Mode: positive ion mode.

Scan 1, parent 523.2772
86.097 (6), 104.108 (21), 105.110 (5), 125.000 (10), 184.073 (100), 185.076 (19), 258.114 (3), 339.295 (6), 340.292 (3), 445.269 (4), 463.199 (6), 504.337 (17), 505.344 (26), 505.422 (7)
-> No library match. No confident formula. Low-mass fragments fit 104.108 C5H14NO+, 86.097 C5H12N+. Often a marker: 104.108 (choline); isomers are possible. RT = 115 s

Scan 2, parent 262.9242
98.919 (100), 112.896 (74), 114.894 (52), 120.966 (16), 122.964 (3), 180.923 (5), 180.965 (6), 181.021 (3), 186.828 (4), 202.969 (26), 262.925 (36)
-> Reads as inorganic or metal-containing ion. Estimated probability 0.80. RT = 22 s

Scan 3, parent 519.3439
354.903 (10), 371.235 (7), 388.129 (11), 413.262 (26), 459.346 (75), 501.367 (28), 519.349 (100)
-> Ion formula C29H52KO5+; adduct and structure open. Another ion of the same compound would help confirm this. RT = 207 s

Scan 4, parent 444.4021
81.072 (4), 133.113 (6), 321.273 (18), 391.356 (100, C26H47O2+ loss of 2 H2O + NH3), 409.371 (8, C26H49O3+ loss of H2O + NH3), 427.316 (8)
-> Likely formula C26H50O4 ([M+NH4]+, ion C26H54NO4+). Estimated probability 0.79. RT = 140 s

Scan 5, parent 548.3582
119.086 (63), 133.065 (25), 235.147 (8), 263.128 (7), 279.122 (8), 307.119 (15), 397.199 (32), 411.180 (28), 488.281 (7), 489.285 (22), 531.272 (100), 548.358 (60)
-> Ion formula probably C26H54NNaO7P+. What was isolated is the M+2 isotope of that ion. RT = 151 s

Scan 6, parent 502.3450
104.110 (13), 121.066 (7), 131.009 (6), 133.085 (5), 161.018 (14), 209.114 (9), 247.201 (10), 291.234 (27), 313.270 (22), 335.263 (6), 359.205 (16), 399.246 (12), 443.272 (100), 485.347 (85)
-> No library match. No confident formula. Neutral losses: C3H9N to 443.272. Low-mass fragments fit 121.066 C8H9O+. RT = 102 s

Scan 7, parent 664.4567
151.073 (1), 184.073 (42, C5H15NO4P+), 647.442 (14), 664.451 (100, C34H67NO9P+ (precursor))
-> Ion formula probably C34H67NO9P+. This scan alone may not settle the call. Estimated probability 0.66. RT = 182 s

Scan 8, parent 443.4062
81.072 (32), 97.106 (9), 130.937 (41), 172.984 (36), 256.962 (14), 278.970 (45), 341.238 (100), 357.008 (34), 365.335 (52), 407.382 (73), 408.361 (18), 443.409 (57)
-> Ion formula probably C27H55O4+. This scan alone may not settle the call. RT = 170 s

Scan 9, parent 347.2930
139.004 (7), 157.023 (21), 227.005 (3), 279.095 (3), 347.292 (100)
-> Ion formula probably C21H40NaO2+. Another ion of the same compound would help confirm this. RT = 245 s

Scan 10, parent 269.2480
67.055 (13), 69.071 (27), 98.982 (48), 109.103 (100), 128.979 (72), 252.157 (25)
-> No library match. No confident formula. Low-mass fragments fit 69.071 C5H9+, 67.055 C5H7+. RT = 65 s

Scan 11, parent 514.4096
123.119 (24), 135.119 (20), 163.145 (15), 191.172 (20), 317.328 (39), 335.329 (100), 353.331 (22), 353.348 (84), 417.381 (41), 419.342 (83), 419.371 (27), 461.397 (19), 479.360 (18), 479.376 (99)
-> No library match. No confident formula. Neutral losses: H2O + NH3 to 479.376. RT = 215 s

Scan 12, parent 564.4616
201.170 (9), 251.200 (38, C16H27O2+), 375.326 (10, C25H43O2+), 397.312 (9), 475.404 (14, C30H53NO3+•), 493.405 (17, C34H53O2+ loss of H9NO3), 493.416 (10), 511.415 (26, C34H55O3+ loss of 2 H2O + NH3), 529.426 (100, C34H57O4+ loss of H2O + NH3), 546.406 (22), 547.292 (18), 547.422 (46), 547.440 (21, C34H59O5+ loss of NH3), 564.461 (25, C34H62NO5+ (precursor))
-> Ion formula probably C34H62NO5+. Estimated probability 0.80. RT = 158 s

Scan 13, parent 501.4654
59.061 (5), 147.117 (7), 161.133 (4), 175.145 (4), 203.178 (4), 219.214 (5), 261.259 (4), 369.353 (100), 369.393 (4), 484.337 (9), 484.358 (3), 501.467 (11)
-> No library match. Ranked ion formulas (unconfirmed): C34H61O2+ (51% of fragment height). If C34H61O2+: main product ions: 369.353 C27H45+, 261.259 C19H33+, 161.133 C12H17+, 147.117 C11H15+. RT = 178 s

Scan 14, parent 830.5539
184.072 (12, C5H15NO4P+), 478.318 (1, C27H44NO6+), 535.248 (2), 674.425 (1), 770.399 (2), 770.514 (1, C42H75O10P+•), 778.566 (1), 794.486 (3), 794.547 (1), 812.540 (12, C44H79NO10P+ loss of H2O), 813.333 (1), 813.365 (1), 827.867 (1), 830.552 (100, C44H81NO11P+ (precursor))
-> Ion formula probably C44H81NO11P+. Estimated probability 0.76. RT = 200 s.
Ranked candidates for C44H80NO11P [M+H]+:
- CCCCCC=CCC1C(O)CC(=O)C1CC1OC1CCCC(=O)OC(COC(=O)CCCCCCCCCCCCCCC)COP(=O)([O-])OCC[N+](C)(C)C 8%
- p-isopge2-pc, CCCCCCCCCCCCCCCC(=O)OCC(COP(=O)([O-])OCC[N+](C)(C)C)OC(=O)CCCC=CCC1C(=O)CC(O)C1C=CC(O)CCCCC 4%
- something else 88%

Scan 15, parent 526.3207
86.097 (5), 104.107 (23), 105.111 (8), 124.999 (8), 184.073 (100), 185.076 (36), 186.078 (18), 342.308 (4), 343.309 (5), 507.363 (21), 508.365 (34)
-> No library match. No confident formula. Low-mass fragments fit 104.107 C5H14NO+, 86.097 C5H12N+. Often a marker: 104.107 (choline); isomers are possible. RT = 145 s

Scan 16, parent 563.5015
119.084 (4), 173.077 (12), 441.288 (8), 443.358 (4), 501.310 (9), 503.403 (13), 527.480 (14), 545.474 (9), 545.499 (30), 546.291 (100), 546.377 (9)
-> Ion formula probably C36H67O4+. RT = 209 s

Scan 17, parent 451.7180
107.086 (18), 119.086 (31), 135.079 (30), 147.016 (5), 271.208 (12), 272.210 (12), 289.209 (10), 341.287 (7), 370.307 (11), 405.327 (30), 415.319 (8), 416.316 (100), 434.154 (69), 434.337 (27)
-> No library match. No confident formula. Low-mass fragments fit 119.086 C9H11+, 107.086 C8H11+. RT = 35 s

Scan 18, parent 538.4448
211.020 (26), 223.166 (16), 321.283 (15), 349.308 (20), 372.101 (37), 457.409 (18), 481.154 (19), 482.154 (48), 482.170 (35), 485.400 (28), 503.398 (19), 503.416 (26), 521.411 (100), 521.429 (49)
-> Ion formula probably C32H60NO5+. This scan alone may not settle the call. RT = 181 s

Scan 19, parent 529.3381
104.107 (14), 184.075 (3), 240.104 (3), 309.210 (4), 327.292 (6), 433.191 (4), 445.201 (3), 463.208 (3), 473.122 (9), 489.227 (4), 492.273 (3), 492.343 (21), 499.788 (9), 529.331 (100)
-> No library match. No confident formula. Low-mass fragments fit 104.107 C5H14NO+. Often a marker: 104.107 (choline); isomers are possible. RT = 123 s

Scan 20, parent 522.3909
86.098 (8, C5H12N+), 104.108 (31, C5H14NO+), 125.000 (10, C2H6O4P+), 166.062 (4), 184.073 (100, C5H15NO4P+), 258.110 (6, C8H21NO6P+), 339.288 (12, C21H39O3+), 445.270 (6), 504.344 (71), 520.682 (7)
-> Tentatively the lipid LPC O-19:1 (C27H56NO6P, [M+H]+). Estimated probability 0.72. RT = 109 s

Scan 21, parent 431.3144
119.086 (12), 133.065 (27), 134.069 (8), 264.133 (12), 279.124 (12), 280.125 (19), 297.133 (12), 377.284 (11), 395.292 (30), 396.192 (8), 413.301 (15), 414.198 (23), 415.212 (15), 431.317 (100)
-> Likely CC(CCCC(C)C1CCC2C3C(O)CC4=CC(=O)CCC4(C)C3CCC12C)C(=O)O (C27H42O4, [M+H]+). RT = 45 s

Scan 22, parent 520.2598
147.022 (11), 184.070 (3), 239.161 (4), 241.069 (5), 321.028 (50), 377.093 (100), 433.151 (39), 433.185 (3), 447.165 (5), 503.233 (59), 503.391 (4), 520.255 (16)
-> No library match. No confident formula. Neutral losses: NH3 to 503.233. RT = 155 s

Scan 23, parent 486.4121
263.237 (3), 291.231 (12), 309.241 (3), 349.344 (5), 367.357 (9, C24H47O2+), 391.355 (10, C26H47O2+ loss of C2H9NO3), 397.343 (8), 405.373 (9, C27H49O2+ loss of CH7NO3), 409.366 (6, C26H49O3+ loss of C2H7NO2), 415.355 (61, C28H47O2+ loss of H9NO3), 433.366 (69, C28H49O3+ loss of 2 H2O + NH3), 451.377 (15, C28H51O4+ loss of H2O + NH3), 469.387 (100, C28H53O5+ loss of NH3)
-> Ion formula probably C28H56NO5+. Another ion of the same compound would help confirm this. Estimated probability 0.59. RT = 92 s

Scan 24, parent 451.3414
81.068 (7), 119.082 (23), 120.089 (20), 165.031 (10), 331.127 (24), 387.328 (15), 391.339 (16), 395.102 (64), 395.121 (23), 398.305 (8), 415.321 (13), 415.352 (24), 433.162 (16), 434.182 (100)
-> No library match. No confident formula. Neutral losses: 2 H2O to 415.321, CH2O2 + H2O to 387.328. RT = 66 s

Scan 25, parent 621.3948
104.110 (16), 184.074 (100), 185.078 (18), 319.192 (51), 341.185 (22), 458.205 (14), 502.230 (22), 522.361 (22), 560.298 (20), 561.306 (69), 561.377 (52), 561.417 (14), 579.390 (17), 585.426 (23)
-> Ion formula probably C31H59NO9P+. What was isolated is the M+1 isotope of that ion. Estimated probability 0.67. RT = 113 s

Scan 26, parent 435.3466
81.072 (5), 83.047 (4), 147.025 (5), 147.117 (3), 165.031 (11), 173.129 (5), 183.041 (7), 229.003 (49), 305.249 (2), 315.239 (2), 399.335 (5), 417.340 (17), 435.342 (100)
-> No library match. No confident formula. Neutral losses: H2O to 417.340. Low-mass fragments fit 147.117 C11H15+. RT = 139 s

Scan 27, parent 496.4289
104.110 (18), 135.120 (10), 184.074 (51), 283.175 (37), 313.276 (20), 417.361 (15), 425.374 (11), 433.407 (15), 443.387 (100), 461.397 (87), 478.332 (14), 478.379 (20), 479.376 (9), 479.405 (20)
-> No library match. No confident formula. Neutral losses: NH3 to 479.405. RT = 189 s

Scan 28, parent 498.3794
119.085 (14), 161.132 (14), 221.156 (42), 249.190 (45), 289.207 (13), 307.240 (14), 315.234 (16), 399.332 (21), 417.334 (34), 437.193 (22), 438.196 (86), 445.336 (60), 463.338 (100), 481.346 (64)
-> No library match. No confident formula. Low-mass fragments fit 161.132 C12H17+, 119.085 C9H11+. RT = 36 s

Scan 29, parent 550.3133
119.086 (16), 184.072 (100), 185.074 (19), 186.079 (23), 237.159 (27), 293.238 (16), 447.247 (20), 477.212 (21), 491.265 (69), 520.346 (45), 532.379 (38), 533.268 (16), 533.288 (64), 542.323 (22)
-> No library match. No confident formula. Neutral losses: NH3 to 533.288. Low-mass fragments fit 119.086 C9H11+. RT = 84 s

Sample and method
Sample origin: Homo sapiens
Study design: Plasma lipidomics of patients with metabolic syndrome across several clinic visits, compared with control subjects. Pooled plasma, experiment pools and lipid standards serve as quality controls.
Time: visit 3
Clinical group: metabolic syndrome
Material: plasma
Project: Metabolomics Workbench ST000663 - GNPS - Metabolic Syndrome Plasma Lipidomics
